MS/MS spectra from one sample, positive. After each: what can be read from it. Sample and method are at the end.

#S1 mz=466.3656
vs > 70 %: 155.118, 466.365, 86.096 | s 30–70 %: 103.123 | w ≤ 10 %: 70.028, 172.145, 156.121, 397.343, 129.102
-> Formula candidates: C26H48N3O4+, score 0.81. If right, neutral C26H47N3O4, [M+H]+. Under C26H48N3O4+: peaks explained: 397.343 C23H45N2O3+, 172.145 C8H18N3O+, 155.118 C8H15N2O+, 129.102 C6H13N2O+, 103.123 C5H15N2+, 86.096 C5H12N+, 70.028 C3H4NO+. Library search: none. Elutes at 10.0 min.

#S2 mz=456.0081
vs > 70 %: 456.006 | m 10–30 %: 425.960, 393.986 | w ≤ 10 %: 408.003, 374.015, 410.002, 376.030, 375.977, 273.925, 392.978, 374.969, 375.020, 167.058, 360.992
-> Mass differences fit CH2O2 to 410.002, CH4S to 408.003. No formula scored well. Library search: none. Elutes at 10.0 min.

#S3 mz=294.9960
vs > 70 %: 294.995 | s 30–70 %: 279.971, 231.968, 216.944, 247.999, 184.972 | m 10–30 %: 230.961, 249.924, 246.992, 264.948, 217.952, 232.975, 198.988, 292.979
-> Likely inorganic or metal-containing ion. Elutes at 10.0 min.

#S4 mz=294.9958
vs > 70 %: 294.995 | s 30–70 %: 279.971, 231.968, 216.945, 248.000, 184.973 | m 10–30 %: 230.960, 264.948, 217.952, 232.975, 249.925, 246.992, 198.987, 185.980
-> Likely inorganic or metal-containing ion. Elutes at 10.1 min.

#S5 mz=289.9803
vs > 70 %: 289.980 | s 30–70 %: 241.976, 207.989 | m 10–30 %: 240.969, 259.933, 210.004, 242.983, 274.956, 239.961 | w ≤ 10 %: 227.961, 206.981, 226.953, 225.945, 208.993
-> Likely inorganic or metal-containing ion. Elutes at 10.1 min.

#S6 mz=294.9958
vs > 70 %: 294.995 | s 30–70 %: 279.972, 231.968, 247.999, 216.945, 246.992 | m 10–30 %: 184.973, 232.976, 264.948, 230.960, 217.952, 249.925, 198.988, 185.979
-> Likely inorganic or metal-containing ion. Elutes at 10.1 min.

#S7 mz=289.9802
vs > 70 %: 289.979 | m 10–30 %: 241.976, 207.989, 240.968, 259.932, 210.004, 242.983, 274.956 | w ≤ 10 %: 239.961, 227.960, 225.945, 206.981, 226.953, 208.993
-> Likely inorganic or metal-containing ion. Elutes at 10.1 min.

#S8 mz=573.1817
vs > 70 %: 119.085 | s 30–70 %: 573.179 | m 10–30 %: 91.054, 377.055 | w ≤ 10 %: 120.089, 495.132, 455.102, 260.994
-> Small ions: 119.085 C9H11+, 91.054 C7H7+. No formula scored well. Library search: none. Elutes at 10.1 min.

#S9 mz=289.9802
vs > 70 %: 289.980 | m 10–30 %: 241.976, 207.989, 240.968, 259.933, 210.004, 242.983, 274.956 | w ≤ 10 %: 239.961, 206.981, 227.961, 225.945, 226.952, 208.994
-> Likely inorganic or metal-containing ion. Elutes at 10.1 min.

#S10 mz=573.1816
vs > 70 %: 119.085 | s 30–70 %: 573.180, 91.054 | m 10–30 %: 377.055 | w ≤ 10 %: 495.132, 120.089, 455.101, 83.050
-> Small ions: 119.085 C9H11+, 91.054 C7H7+. No formula scored well. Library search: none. Elutes at 10.1 min.

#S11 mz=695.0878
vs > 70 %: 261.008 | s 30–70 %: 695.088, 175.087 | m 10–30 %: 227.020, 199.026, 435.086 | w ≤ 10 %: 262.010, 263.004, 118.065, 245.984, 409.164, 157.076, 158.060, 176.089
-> Small ions: 157.076 C10H9N2+, 118.065 C8H8N+. No formula scored well. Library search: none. Elutes at 10.2 min.

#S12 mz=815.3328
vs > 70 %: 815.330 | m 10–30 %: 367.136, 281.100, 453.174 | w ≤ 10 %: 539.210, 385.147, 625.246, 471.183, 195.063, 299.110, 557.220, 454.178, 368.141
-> Likely CC(O)CC(=O)OC(C)CC(=O)OC(C)CC(=O)OC(C)CC(=O)OC(C)CC(=O)OC(C)CC(=O)OC(C)CC(=O)OC(C)CC(=O)OC(C)CC(=O)O (C36H56O19, [M+Na]+). Likely class: Carboxylic acids and derivatives. Elutes at 10.4 min.
Annotated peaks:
- 195.063: C8H12NaO4+
- 299.110: C12H20NaO7+
- 367.136: C16H24NaO8+
- 385.147: C16H26NaO9+
- 453.174: C20H30NaO10+
- 471.183: C20H32NaO11+
- 539.210: C24H36NaO12+
- 557.220: C24H38NaO13+
- 625.246: C28H42NaO14+
- 815.330: C36H56NaO19+ (precursor)
Ranked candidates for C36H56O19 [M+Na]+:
- CC(O)CC(=O)OC(C)CC(=O)OC(C)CC(=O)OC(C)CC(=O)OC(C)CC(=O)OC(C)CC(=O)OC(C)CC(=O)OC(C)CC(=O)OC(C)CC(=O)O, p=79%
- something else, p=21%

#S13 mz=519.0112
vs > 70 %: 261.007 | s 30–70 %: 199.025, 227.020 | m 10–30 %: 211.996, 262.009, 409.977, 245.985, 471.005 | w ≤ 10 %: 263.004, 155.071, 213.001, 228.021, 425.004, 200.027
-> Mass differences fit CH4S to 471.005. Small ions: 155.071 C8H11O3+. No formula scored well. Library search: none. Elutes at 10.5 min.

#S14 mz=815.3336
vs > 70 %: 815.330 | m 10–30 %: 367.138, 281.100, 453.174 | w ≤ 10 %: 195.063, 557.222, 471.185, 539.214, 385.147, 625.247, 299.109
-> Likely CC(O)CC(=O)OC(C)CC(=O)OC(C)CC(=O)OC(C)CC(=O)OC(C)CC(=O)OC(C)CC(=O)OC(C)CC(=O)OC(C)CC(=O)OC(C)CC(=O)O (C36H56O19, [M+Na]+). Likely class: Carboxylic acids and derivatives. Elutes at 10.5 min.
Annotated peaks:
- 195.063: C8H12NaO4+
- 299.109: C12H20NaO7+
- 367.138: C18H23O8+
- 385.147: C16H26NaO9+
- 815.330: C36H56NaO19+ (precursor)
Ranked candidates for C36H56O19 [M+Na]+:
- CC(O)CC(=O)OC(C)CC(=O)OC(C)CC(=O)OC(C)CC(=O)OC(C)CC(=O)OC(C)CC(=O)OC(C)CC(=O)OC(C)CC(=O)OC(C)CC(=O)O, p=79%
- something else, p=21%

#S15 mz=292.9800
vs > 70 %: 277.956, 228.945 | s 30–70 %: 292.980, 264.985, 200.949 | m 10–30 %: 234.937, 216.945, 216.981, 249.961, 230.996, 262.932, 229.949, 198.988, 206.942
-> Likely inorganic or metal-containing ion. Elutes at 10.6 min.

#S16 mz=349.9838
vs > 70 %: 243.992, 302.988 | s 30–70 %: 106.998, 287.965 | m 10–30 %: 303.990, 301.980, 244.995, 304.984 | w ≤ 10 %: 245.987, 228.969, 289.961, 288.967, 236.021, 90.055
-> Mass differences fit CH4S to 301.980. Small ions: 90.055 C3H8NO2+. No formula scored well. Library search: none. Elutes at 10.6 min.

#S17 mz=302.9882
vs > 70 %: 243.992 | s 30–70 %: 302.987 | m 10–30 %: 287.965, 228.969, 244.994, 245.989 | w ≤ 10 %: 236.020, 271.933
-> Formula candidates: C10H5F2N2O5S+, score 0.37. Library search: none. Elutes at 10.6 min.

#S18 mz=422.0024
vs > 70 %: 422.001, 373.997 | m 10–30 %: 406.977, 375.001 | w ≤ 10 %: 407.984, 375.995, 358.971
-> Mass differences fit CH4S to 373.997. Formula candidates: C19H14Cl2NO4S+, score 0.42; C13H17BrN3O6S+, score 0.09. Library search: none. Elutes at 10.6 min.

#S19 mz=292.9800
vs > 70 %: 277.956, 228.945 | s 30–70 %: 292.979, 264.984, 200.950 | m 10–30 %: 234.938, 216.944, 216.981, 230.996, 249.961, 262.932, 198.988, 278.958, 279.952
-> Likely inorganic or metal-containing ion. Elutes at 10.6 min.

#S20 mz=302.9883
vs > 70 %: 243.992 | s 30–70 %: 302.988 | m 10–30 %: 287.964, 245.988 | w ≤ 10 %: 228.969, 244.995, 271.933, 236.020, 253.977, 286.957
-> Formula candidates: C10H5F2N2O5S+, score 0.38. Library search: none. Elutes at 10.6 min.

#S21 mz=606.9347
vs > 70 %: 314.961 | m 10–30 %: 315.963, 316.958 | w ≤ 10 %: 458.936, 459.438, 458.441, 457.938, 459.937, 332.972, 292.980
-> Likely inorganic or metal-containing ion. Elutes at 10.6 min.

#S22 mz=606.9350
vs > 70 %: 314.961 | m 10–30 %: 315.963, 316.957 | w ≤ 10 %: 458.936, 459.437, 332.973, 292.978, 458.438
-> Likely inorganic or metal-containing ion. Elutes at 10.7 min.

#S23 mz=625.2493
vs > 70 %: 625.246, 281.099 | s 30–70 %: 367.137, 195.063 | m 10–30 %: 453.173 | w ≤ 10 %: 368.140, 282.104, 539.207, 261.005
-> [M+Na]+ of C28H42O14; best candidate, uncertain: CC1CC(=O)OC(C)CC(=O)OC(C)CC(=O)OC(C)CC(=O)OC(C)CC(=O)OC(C)CC(=O)OC(C)CC(=O)O1. Likely class: Carboxylic acids and derivatives. Elutes at 10.7 min.
Annotated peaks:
- 195.063: C8H12NaO4+
- 281.099: C12H18NaO6+
- 367.137: C16H24NaO8+
- 453.173: C20H30NaO10+
- 625.246: C28H42NaO14+ (precursor)
Ranked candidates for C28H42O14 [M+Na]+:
- CC1CC(=O)OC(C)CC(=O)OC(C)CC(=O)OC(C)CC(=O)OC(C)CC(=O)OC(C)CC(=O)OC(C)CC(=O)O1, p=59%
- CCC1OC(=O)C(CC)OC(=O)C(CC)OC(=O)C(CC)OC(=O)C(CC)OC(=O)C(CC)OC(=O)C(CC)OC1=O, p=6%
- something else, p=35%

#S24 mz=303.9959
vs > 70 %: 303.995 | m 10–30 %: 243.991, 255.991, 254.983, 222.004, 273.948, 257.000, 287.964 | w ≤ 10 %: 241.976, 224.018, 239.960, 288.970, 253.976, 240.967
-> Mass differences fit CH4S to 255.991. Formula candidates: C10H10NO6S2+, score 0.14. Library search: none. Elutes at 10.7 min.

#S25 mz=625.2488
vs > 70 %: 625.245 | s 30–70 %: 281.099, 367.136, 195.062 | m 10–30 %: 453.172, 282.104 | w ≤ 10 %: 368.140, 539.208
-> [M+Na]+ of C28H42O14; best candidate, uncertain: CC1CC(=O)OC(C)CC(=O)OC(C)CC(=O)OC(C)CC(=O)OC(C)CC(=O)OC(C)CC(=O)OC(C)CC(=O)O1. Likely class: Carboxylic acids and derivatives. Elutes at 10.7 min.
Annotated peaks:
- 195.062: C8H12NaO4+
- 281.099: C12H18NaO6+
- 367.136: C16H24NaO8+
- 453.172: C20H30NaO10+
- 539.208: C24H36NaO12+ loss of C4H6O2
- 625.245: C28H42NaO14+ (precursor)
Ranked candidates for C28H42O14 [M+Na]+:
- CC1CC(=O)OC(C)CC(=O)OC(C)CC(=O)OC(C)CC(=O)OC(C)CC(=O)OC(C)CC(=O)OC(C)CC(=O)O1, p=59%
- CCC1OC(=O)C(CC)OC(=O)C(CC)OC(=O)C(CC)OC(=O)C(CC)OC(=O)C(CC)OC(=O)C(CC)OC1=O, p=6%
- something else, p=35%

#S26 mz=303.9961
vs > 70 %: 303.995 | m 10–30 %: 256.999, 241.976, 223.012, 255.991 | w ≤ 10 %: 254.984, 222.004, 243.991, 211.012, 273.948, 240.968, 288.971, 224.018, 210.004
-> Mass differences fit CH4S to 255.991. Formula candidates: C10H10NO6S2+, score 0.28. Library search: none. Elutes at 10.7 min.

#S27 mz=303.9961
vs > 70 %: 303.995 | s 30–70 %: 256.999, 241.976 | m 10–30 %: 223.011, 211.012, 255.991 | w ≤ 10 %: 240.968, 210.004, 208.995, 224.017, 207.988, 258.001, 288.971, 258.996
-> Mass differences fit CH4S to 255.991. Formula candidates: C10H10NO6S2+, score 0.21. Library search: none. Elutes at 10.7 min.

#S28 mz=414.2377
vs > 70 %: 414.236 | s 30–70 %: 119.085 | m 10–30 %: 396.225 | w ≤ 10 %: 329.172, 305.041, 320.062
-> Ion C21H33N3NaO4+, likely [M+Na]+ of C21H33N3O4; structure open. Likely class: Benzene and substituted derivatives. This ion alone may not settle the call. Elutes at 10.7 min.
Annotated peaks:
- 119.085: C9H11+
- 329.172: C18H26NaO4+ loss of C3H7N3
- 396.225: C21H31N3NaO3+ loss of H2O
- 414.236: C21H33N3NaO4+ (precursor)

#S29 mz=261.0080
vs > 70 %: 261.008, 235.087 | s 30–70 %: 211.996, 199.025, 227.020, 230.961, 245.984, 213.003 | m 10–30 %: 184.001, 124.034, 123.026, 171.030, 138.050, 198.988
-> [M+H]+ of C10H12O2S3; best candidate, uncertain: CSC1=C(C)C(=O)C(SC)=C(SC)C1=O. Likely class: Organooxygen compounds. Elutes at 10.8 min.
Annotated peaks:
- 123.026: C7H7S+
- 124.034: C7H8S+•
- 138.050: C8H10S+•
- 171.030: C8H11S2+ loss of C2H2O2S
- 184.001: C8H8OS2+•
- 198.988: C8H7O2S2+ loss of C2H6S
- 199.025: C9H11OS2+ loss of CH2OS
- 211.996: C9H8O2S2+•
- 213.003: C9H9O2S2+ loss of CH4S
- 227.020: C10H11O2S2+ loss of H2S
- 230.961: C8H7O2S3+ loss of C2H6
- 245.984: C9H10O2S3+•
- 261.008: C10H13O2S3+ (precursor)
Ranked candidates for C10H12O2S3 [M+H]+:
- CSC1=C(C)C(=O)C(SC)=C(SC)C1=O, p=57%
- CSC1=C(C)C(SC)=C(SC)C(=O)C1=O (in silico), p=4%
- something else, p=39%

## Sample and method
Organism: Burkholderia
Instrument: impact
Medium: LB
Genotype: wild type
Extract: ethyl acetate
Strain: Burkholderia cenocepacia J2315
Project: Burkholderia trimethoprim LB
